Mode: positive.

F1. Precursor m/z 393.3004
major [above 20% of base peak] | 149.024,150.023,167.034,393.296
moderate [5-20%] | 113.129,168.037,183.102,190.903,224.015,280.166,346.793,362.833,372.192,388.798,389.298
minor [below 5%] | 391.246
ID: Tentative composition C22H42NaO4+. A better scan would help confirm this. Eluted at 8.4 min.

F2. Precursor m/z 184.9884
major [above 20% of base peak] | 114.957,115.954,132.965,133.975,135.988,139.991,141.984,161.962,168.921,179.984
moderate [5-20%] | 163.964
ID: Likely inorganic or metal-containing ion. A better scan would help confirm this. Eluted at 9.5 min.

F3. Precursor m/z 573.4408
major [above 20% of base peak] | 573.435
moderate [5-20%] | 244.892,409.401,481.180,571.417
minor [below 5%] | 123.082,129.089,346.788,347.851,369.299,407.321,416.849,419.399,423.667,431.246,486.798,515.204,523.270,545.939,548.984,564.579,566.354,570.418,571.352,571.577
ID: Tentative composition C30H62NaO8+. Another ion of the same compound would help confirm this. Eluted at 7.9 min.

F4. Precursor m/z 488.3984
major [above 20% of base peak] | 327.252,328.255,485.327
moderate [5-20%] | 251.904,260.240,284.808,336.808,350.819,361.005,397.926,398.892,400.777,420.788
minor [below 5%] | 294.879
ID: Tentative composition C27H54NO6+. Eluted at 8.8 min.

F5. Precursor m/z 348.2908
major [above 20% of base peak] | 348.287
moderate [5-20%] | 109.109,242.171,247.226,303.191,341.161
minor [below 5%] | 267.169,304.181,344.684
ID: Tentative composition C22H38NO2+. Eluted at 7.0 min.

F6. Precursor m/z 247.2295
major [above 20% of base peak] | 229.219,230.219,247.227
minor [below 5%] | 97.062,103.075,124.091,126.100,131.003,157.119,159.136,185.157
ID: Tentative composition C14H31O3+. Another ion of the same compound would help confirm this. Eluted at 7.0 min.

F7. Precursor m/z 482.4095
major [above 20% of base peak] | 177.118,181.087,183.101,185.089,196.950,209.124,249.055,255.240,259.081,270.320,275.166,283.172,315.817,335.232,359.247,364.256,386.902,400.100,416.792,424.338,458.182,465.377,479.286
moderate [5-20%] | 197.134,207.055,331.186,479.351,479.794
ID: Tentative composition C25H56NO7+. A better scan would help confirm this. Much of the strong signal is not assigned to this ion. Eluted at 6.9 min.

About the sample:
Organism or sample type: Homo sapiens
Acquired on: maXis
Run details: clinical group: healthy; material: facial skin swab; extract: ethanol-water 1:1; method: C18 reverse phase, ESI positive, maXis
Data set: Shiseido skin samples
Accession: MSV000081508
